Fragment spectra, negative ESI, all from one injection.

{"title": 1, "precursor_charge": "1-", "parent_mz": 171.0672, "collision_energy": 30, "ions": [[57.0343, 2], [59.0136, 5, "C2H3O2-"], [61.9882, 2], [73.0297, 2], [83.0506, 2], [85.0300, 1], [102.9579, 23], [103.0411, 9, "C4H7O3- (C4H4O lost)"], [109.0670, 10], [111.0826, 6], [113.0254, 2], [127.0775, 100, "C7H11O2- (CO2 lost)"], [127.1138, 6], [128.0809, 5], [142.9935, 1], [153.0567, 2], [153.0929, 9], [171.0672, 21, "precursor"]]}
Interpretation: C8H11O4-; most likely C8H12O4 as [M-H]-. No structure assigned. It comes off at 1899 s.

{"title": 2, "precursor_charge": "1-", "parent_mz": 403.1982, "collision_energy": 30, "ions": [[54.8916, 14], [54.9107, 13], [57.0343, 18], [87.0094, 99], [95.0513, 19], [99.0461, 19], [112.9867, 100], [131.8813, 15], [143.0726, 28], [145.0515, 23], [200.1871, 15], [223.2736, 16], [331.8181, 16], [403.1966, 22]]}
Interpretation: Small ions: 87.0094 C3H3O3-, 57.0343 C3H5O-. Formula: undetermined. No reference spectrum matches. The spectrum may be mixed. It comes off at 1974 s.

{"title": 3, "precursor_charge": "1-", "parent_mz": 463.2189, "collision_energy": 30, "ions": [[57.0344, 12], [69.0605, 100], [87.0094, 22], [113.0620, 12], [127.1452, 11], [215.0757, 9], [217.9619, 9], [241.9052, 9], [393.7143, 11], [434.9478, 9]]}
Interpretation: Small ions: 87.0094 C3H3O3-, 57.0344 C3H5O-. Formula: undetermined. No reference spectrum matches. It comes off at 1903 s.

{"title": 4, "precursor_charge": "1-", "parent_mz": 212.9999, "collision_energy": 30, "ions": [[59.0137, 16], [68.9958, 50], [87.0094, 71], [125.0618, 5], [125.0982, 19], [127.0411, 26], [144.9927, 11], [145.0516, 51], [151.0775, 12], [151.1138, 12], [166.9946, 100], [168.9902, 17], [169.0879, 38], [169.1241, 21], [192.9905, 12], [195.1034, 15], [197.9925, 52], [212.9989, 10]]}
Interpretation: Best ion formula, uncertain: C4H3F6O3-. It comes off at 1918 s.

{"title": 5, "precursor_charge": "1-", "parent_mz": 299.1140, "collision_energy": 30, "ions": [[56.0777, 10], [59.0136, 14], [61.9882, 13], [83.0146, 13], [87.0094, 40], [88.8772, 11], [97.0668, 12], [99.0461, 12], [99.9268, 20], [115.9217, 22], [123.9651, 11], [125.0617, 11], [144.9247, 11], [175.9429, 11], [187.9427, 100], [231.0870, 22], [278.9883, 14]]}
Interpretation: Best ion formula, uncertain: C14H19O7-. It comes off at 1934 s.

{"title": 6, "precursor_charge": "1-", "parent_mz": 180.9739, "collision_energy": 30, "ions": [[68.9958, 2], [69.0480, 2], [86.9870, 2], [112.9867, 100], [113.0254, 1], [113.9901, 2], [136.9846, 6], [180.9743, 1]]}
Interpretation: Likely inorganic or metal-containing ion. It comes off at 1895 s.

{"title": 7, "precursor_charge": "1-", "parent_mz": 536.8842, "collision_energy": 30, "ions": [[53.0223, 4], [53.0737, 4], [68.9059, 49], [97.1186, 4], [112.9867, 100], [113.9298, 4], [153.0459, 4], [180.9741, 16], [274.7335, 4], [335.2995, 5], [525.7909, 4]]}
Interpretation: Likely inorganic or metal-containing ion. It comes off at 1943 s.

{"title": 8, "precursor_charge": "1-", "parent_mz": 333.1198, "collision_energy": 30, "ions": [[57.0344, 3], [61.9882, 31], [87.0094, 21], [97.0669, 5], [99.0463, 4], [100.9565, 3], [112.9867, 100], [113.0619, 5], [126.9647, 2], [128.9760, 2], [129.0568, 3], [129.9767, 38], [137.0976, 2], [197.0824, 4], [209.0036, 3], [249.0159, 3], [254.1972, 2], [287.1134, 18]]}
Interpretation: Best ion formula, uncertain: C14H21O9-. This ion alone may not settle the call. The spectrum may be mixed. It comes off at 1976 s.

{"title": 9, "precursor_charge": "1-", "parent_mz": 173.0463, "collision_energy": 30, "ions": [[57.0344, 10, "C3H5O-"], [59.0137, 13, "C2H3O2-"], [71.0139, 6, "C3H3O2-"], [73.0296, 5, "C3H5O2-"], [83.0507, 7, "C5H7O- (C2H2O4 lost)"], [85.0301, 11, "C4H5O2- (C3H4O3 lost)"], [87.0094, 32, "C3H3O3- (C4H6O2 lost)"], [99.0461, 5, "C5H7O2- (C2H2O3 lost)"], [111.0462, 23, "C6H7O2- (CH2O3 lost)"], [111.0826, 100], [115.9217, 5], [127.1138, 6], [129.0568, 33, "C6H9O3- (CO2 lost)"], [129.0932, 10], [145.0366, 5], [145.0516, 5, "C6H9O4- (CO lost)"], [155.0359, 32, "C7H7O4- (H2O lost)"], [173.0463, 84, "precursor"]]}
Interpretation: Ion formula C7H9O5-; adduct and structure open. The spectrum may be mixed. It comes off at 1980 s.

{"title": 10, "precursor_charge": "1-", "parent_mz": 273.1345, "collision_energy": 30, "ions": [[57.0344, 30, "C3H5O-"], [59.0137, 100, "C2H3O2-"], [61.9883, 8], [69.9034, 11], [87.0095, 39, "C3H3O3-"], [92.9967, 5], [97.0669, 6, "C6H9O-"], [113.0620, 5], [127.0410, 8, "C6H7O3-"], [142.9935, 8], [169.0089, 26], [169.0878, 24, "C9H13O3-"], [204.9729, 7], [212.9984, 7], [213.0775, 83, "C10H13O5- (C3H8O lost)"], [228.9111, 5], [228.9906, 6], [273.1342, 52, "precursor"]]}
Interpretation: Best ion formula, uncertain: C13H21O6-. The call may need more than this one scan. The spectrum may be mixed. It comes off at 1899 s.

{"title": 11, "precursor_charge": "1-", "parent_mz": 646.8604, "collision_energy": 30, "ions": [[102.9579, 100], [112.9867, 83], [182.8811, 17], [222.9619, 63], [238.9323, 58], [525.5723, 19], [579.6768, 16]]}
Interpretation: Likely inorganic or metal-containing ion. It comes off at 1911 s.

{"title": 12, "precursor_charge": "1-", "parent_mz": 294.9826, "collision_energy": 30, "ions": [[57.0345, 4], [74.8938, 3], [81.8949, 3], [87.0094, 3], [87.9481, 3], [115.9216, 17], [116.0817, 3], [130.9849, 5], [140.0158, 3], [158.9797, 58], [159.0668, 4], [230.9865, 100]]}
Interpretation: Likely inorganic or metal-containing ion. It comes off at 1918 s.

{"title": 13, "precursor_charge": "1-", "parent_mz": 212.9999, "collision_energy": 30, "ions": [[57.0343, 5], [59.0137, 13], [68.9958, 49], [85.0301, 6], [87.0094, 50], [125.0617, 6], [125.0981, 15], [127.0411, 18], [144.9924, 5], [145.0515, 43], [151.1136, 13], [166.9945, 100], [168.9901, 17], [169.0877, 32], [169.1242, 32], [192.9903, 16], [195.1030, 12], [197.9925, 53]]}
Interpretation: Best ion formula, uncertain: C4H3F6O3-. It comes off at 1963 s.

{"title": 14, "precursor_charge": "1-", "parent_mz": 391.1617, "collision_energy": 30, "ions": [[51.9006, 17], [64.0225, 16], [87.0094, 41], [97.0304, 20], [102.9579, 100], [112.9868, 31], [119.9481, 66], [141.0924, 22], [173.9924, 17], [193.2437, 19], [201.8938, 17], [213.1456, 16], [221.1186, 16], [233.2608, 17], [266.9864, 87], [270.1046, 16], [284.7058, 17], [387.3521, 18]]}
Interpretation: Small ions: 141.0924 C8H13O2-, 87.0094 C3H3O3-. Formula: undetermined. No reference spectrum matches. The spectrum may be mixed. It comes off at 1889 s.

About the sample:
Species: Homo sapiens
Acquired on: Thermo Q Exactive Orbitrap
Extract: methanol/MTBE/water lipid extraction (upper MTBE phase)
Material: pancreatic cancer cells
Strain: MiaPaCa-2
Sample: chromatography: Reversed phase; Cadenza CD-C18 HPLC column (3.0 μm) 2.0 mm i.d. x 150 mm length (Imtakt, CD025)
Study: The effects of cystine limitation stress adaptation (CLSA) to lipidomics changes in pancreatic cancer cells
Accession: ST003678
